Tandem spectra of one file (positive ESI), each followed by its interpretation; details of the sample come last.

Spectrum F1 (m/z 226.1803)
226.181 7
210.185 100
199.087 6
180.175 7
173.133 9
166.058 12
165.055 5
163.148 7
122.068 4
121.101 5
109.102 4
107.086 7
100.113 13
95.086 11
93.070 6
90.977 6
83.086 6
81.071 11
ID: Tentative composition C13H24NO2+. RT = 5.2 min

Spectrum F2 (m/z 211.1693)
193.159 24 C13H21O+ (loss of H2O)
175.148 66 C13H19+ (loss of 2 H2O)
149.133 16 C11H17+ (loss of C2H6O2)
147.117 20 C11H15+ (loss of C2H8O2)
133.101 37 C10H13+ (loss of C3H10O2)
119.086 34
111.081 17 C7H11O+
109.102 67 C8H13+
107.086 18 C8H11+
97.102 34 C7H13+
97.065 26 C6H9O+
95.086 100 C7H11+
93.070 23 C7H9+
83.086 46 C6H11+
81.071 51 C6H9+
69.071 27 C5H9+
67.055 22 C5H7+
55.055 16 C4H7+
ID: Probably FA 13:1;O, C13H24O3, as [M+H-H2O]+. Estimated probability 0.74. RT = 5.2 min

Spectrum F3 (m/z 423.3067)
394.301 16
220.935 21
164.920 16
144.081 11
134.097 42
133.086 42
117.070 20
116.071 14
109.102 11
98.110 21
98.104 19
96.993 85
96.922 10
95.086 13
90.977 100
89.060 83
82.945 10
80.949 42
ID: Small ions: 144.081 C10H10N+, 134.097 C9H12N+, 133.086 C6H13O3+, 117.070 C9H9+, 116.071 C5H10NO2+, 109.102 C8H13+, 95.086 C7H11+, 89.060 C4H9O2+. Often a marker: 133.086 (polyethylene glycol unit), 89.060 (polyethylene glycol unit); isomers are possible. Formula: undetermined. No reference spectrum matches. RT = 5.3 min

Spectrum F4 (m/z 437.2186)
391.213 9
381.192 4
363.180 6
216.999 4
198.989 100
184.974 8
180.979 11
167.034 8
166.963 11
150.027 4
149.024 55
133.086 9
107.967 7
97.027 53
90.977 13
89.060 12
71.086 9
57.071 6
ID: Small ions: 89.060 C4H9O2+, 71.086 C5H11+, 57.071 C4H9+. Formula: undetermined. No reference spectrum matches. RT = 5.4 min

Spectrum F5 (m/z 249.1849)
249.184 2 precursor
238.898 1
225.043 2
218.092 2
193.122 1
191.070 3
176.120 7
162.100 10
161.126 2
161.096 100 C11H13O+ (loss of C5H12O)
160.125 14 C12H16+•
151.071 3
150.068 41 C9H10O2+•
147.081 1
133.101 5 C10H13+
118.078 2
107.050 1
79.055 2
ID: Ion C16H25O2+, likely [M+H]+ of C16H24O2; structure open. Estimated probability 0.86. RT = 5.5 min

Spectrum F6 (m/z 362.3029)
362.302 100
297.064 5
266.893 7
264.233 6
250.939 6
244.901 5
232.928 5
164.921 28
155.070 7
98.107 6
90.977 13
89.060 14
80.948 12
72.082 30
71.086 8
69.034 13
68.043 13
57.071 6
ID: Small ions: 89.060 C4H9O2+, 72.082 C4H10N+, 71.086 C5H11+, 69.034 C4H5O+, 57.071 C4H9+. Often a marker: 89.060 (polyethylene glycol unit); isomers are possible. Formula: undetermined. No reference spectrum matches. RT = 5.5 min

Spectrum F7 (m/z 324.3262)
324.326 100 precursor
270.959 5
149.024 11
123.117 7
121.102 6 C9H13+
111.117 7 C8H15+
109.101 11 C8H13+
107.967 6
97.102 10 C7H13+
95.086 14 C7H11+
88.113 44 C5H14N+
85.102 5 C6H13+
83.086 9 C6H11+
81.071 8 C6H9+
80.949 42
71.086 12 C5H11+
69.071 10 C5H9+
57.071 9 C4H9+
ID: Ion C21H42NO+, likely [M+H]+ of C21H41NO; structure open. Estimated probability 0.76. RT = 5.7 min.
Structure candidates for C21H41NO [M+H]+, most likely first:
amylamine-C16:1, CCCCCCC=CCCCCCCCC(=O)NCCCCC: 12%
not listed: 88%

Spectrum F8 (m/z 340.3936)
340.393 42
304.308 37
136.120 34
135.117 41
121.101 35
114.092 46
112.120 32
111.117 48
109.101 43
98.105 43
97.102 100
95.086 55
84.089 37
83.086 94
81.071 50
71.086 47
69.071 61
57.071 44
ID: Formula candidates: C23H50N+, score 0.56. If C23H50N+: fragment formulas: 111.117 C8H15+, 97.102 C7H13+, 83.086 C6H11+, 71.086 C5H11+, 69.071 C5H9+, 57.071 C4H9+. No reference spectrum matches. RT = 5.7 min

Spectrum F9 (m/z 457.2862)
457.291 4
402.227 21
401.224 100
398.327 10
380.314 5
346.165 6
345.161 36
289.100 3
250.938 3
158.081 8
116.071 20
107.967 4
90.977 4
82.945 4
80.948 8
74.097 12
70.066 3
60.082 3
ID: Losses from the precursor: C4H8 to 401.224. Small ions: 116.071 C5H10NO2+, 74.097 C4H12N+. Formula: undetermined. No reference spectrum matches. RT = 5.7 min

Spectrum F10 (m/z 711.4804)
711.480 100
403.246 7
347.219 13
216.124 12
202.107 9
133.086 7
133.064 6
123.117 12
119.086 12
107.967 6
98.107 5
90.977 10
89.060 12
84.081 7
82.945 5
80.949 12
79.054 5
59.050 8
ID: Small ions: 119.086 C9H11+, 89.060 C4H9O2+, 84.081 C5H10N+, 79.054 C6H7+, 59.050 C3H7O+. Often a marker: 89.060 (polyethylene glycol unit), 84.081 (lysine or pipecolate immonium); isomers are possible. Formula: undetermined. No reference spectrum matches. RT = 5.8 min

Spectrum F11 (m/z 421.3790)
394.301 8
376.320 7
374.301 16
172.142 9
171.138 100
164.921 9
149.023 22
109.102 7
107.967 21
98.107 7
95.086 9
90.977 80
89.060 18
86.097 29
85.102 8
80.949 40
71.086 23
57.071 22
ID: Small ions: 109.102 C8H13+, 95.086 C7H11+, 89.060 C4H9O2+, 86.097 C5H12N+, 85.102 C6H13+, 71.086 C5H11+, 57.071 C4H9+. Often a marker: 89.060 (polyethylene glycol unit), 86.097 (leucine or isoleucine immonium); isomers are possible. Formula: undetermined. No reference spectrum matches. RT = 5.8 min

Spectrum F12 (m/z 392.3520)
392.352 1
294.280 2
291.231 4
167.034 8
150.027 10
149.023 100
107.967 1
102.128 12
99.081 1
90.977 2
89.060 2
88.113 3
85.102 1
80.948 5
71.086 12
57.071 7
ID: Small ions: 102.128 C6H16N+, 71.086 C5H11+, 57.071 C4H9+. Formula: undetermined. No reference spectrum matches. RT = 5.8 min

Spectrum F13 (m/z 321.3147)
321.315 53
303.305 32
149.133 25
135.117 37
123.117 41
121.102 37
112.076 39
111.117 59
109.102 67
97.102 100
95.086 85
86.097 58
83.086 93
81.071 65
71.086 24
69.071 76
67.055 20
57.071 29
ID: Losses from the precursor: H2O to 303.305. Small ions: 149.133 C11H17+, 135.117 C10H15+, 121.102 C9H13+, 112.076 C6H10NO+, 111.117 C8H15+, 109.102 C8H13+, 97.102 C7H13+, 95.086 C7H11+, 86.097 C5H12N+, 83.086 C6H11+, 81.071 C6H9+, 71.086 C5H11+, 69.071 C5H9+, 67.055 C5H7+, 57.071 C4H9+. Often a marker: 86.097 (leucine or isoleucine immonium); isomers are possible. Formula: undetermined. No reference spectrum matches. RT = 5.9 min

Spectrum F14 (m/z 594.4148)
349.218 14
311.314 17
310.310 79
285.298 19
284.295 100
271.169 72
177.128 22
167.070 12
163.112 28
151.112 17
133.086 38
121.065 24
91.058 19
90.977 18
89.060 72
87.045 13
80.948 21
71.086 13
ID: Small ions: 121.065 C8H9O+, 89.060 C4H9O2+, 87.045 C4H7O2+, 71.086 C5H11+. Often a marker: 89.060 (polyethylene glycol unit); isomers are possible. Formula: undetermined. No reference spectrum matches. RT = 6.0 min

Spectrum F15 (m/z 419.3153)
374.303 7
300.915 15
282.906 16
250.939 6
236.150 24
220.935 26
171.138 45 C10H19O2+
167.034 7 C8H7O4+
164.921 6
149.023 94 C8H5O3+
107.967 14
95.086 6 C7H11+
90.977 100
89.060 9
85.102 61 C6H13+
80.949 19
71.086 93 C5H11+
57.071 37 C4H9+
ID: Ion C26H43O4+, likely [M+H]+ of C26H42O4; structure open. Estimated probability 0.95. RT = 6.0 min.
Structure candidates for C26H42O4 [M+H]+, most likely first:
Maxacalcitol, C=C1C(=CC=C2CCCC3(C)C2CCC3C(C)OCCC(C)(C)O)CC(O)CC1O: 36%
Diisononyl phthalate, CC(C)CCCCCCOC(=O)c1ccccc1C(=O)OCCCCCCC(C)C: 8%
Octyl decyl phthalate, CCCCCCCCCCOC(=O)c1ccccc1C(=O)OCCCCCCCC: 4%
bis(4,6-dimethylheptyl) benzene-1,2-dicarboxylate, CC(C)CC(C)CCCOC(=O)c1ccccc1C(=O)OCCCC(C)CC(C)C: 4%
bis(4,5,5-trimethylhexyl) benzene-1,2-dicarboxylate, CC(CCCOC(=O)c1ccccc1C(=O)OCCCC(C)C(C)(C)C)C(C)(C)C: 3%
not listed: 45%

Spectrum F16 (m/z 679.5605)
679.561 11 precursor
540.425 4
423.322 19 C24H43N2O4+
366.337 9 C23H44NO2+
341.324 14
340.321 100 C21H42NO2+
283.263 17 C18H35O2+
258.170 9 C13H24NO4+
184.074 7
166.159 19 C11H20N+
140.143 36 C9H18N+
123.117 21
102.092 7 C5H12NO+
90.977 4
89.060 5
84.081 24 C5H10N+
80.948 5
58.066 34 C3H8N+
ID: Ion C40H75N2O6+, likely [M+H]+ of C40H74N2O6; structure open. Estimated probability 0.72. RT = 6.0 min

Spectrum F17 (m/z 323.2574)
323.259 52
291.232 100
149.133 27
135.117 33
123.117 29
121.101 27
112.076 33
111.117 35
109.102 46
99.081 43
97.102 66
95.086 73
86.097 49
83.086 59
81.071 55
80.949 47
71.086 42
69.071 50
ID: Losses from the precursor: CH4O to 291.232. Small ions: 149.133 C11H17+, 135.117 C10H15+, 121.101 C9H13+, 112.076 C6H10NO+, 111.117 C8H15+, 109.102 C8H13+, 99.081 C6H11O+, 97.102 C7H13+, 95.086 C7H11+, 86.097 C5H12N+, 83.086 C6H11+, 81.071 C6H9+, 71.086 C5H11+, 69.071 C5H9+. Often a marker: 86.097 (leucine or isoleucine immonium); isomers are possible. Formula: undetermined. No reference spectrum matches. RT = 6.0 min

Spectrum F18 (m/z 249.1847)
249.185 2 precursor
225.042 1
218.093 1
193.122 1
191.070 2
176.120 7
162.100 10
161.124 2
161.096 100 C11H13O+ (loss of C5H12O)
160.125 15 C12H16+•
151.071 3
150.068 42 C9H10O2+•
133.101 5 C10H13+
133.065 1
118.078 3
107.050 1
79.055 3
ID: Ion C16H25O2+, likely [M+H]+ of C16H24O2; structure open. Estimated probability 0.86. RT = 6.0 min

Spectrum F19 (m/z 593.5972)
310.311 62 C20H40NO+
285.297 11
284.295 77 C18H38NO+
202.107 8
177.112 9
133.086 53
123.117 13
107.967 15
107.071 9
102.068 8
90.977 19
89.060 100
87.045 15 C4H7O2+
85.102 8 C6H13+
82.945 13
80.949 24
71.086 16 C5H11+
57.071 14 C4H9+
ID: Ion C38H77N2O2+, likely [M+H]+ of C38H76N2O2; structure open. Estimated probability 0.74. RT = 6.0 min.
Structure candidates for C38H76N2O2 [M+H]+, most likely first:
N-[1-(octadecanoylamino)ethyl]octadecanamide, CCCCCCCCCCCCCCCCCC(=O)NC(C)NC(=O)CCCCCCCCCCCCCCCCC: 41%
CCCCCCCCCCCCCCCCCC(=O)NCCNC(=O)CCCCCCCCCCCCCCCCC: 9%
not listed: 50%

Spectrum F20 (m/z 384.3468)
338.342 56 C22H44NO+ (loss of CH2O2)
324.326 100
321.314 40
303.304 37 C22H39+ (loss of CH7NO3)
149.132 41 C11H17+
135.117 50 C10H15+
123.117 41
121.101 40 C9H13+
114.092 33 C6H12NO+
111.117 63 C8H15+
109.101 47 C8H13+
97.102 89 C7H13+
95.086 54 C7H11+
83.086 72 C6H11+
81.071 42 C6H9+
71.086 43 C5H11+
69.071 39 C5H9+
57.071 34 C4H9+
ID: Composition C23H46NO3+; not identified further. Estimated probability 0.99. RT = 6.1 min

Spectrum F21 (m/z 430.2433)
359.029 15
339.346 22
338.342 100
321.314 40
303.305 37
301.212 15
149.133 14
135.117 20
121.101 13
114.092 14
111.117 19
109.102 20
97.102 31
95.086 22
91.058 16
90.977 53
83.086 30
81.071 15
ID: Small ions: 149.133 C11H17+, 135.117 C10H15+, 121.101 C9H13+, 114.092 C6H12NO+, 111.117 C8H15+, 109.102 C8H13+, 97.102 C7H13+, 95.086 C7H11+, 83.086 C6H11+, 81.071 C6H9+. Formula: undetermined. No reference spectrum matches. RT = 6.2 min

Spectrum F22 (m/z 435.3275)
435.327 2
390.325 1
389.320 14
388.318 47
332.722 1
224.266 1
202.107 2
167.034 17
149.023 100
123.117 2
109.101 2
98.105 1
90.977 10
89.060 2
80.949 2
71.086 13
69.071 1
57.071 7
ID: Small ions: 71.086 C5H11+, 57.071 C4H9+. Formula: undetermined. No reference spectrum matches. RT = 6.2 min

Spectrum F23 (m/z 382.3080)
382.310 100 precursor
324.327 15
164.919 14
123.117 20
121.102 14 C9H13+
115.087 14
109.102 36 C8H13+
107.967 29
100.076 12 C5H10NO+
99.092 25
97.102 25 C7H13+
95.086 38 C7H11+
83.086 26 C6H11+
81.071 37 C6H9+
80.949 49
69.071 19 C5H9+
68.019 22
57.071 12 C4H9+
ID: Ion C24H41NNaO+, likely [M+Na]+ of C24H41NO; structure open. Another ion of the same compound would help confirm this. Estimated probability 0.91. RT = 6.2 min

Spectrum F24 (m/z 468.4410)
468.442 28 precursor
394.300 3
369.356 19
368.353 100 C23H46NO2+
328.321 17 C20H42NO2+
312.298 6
311.295 43 C20H39O2+
184.170 3
133.086 4
123.117 8
102.092 11 C5H12NO+
95.086 3
89.060 8
85.065 6 C5H9O+
83.086 3
80.949 4
62.061 13 C2H8NO+
57.071 4
ID: [M+H]+ of C29H57NO3; probably CCCCCCCCCCCCCCCCCC(=O)OCCN1C(C)(C)CC(O)CC1(C)C or a near isomer. Estimated probability 0.70. RT = 6.2 min.
Structure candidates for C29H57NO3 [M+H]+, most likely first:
CCCCCCCCCCCCCCCCCC(=O)OCCN1C(C)(C)CC(O)CC1(C)C: 70%
not listed: 30%

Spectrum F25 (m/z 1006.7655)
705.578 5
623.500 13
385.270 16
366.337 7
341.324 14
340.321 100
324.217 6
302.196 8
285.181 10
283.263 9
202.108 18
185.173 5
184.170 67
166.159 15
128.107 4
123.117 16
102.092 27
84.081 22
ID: Small ions: 166.159 C11H20N+, 102.092 C5H12NO+, 84.081 C5H10N+. Often a marker: 84.081 (lysine or pipecolate immonium); isomers are possible. Formula: undetermined. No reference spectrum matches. RT = 6.3 min

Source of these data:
Organism or sample type: Mus musculus
MS platform: Q Exactive Plus
Sample metadata: material: cells; strain: Neuro-2a; treatment: imidacloprid
Data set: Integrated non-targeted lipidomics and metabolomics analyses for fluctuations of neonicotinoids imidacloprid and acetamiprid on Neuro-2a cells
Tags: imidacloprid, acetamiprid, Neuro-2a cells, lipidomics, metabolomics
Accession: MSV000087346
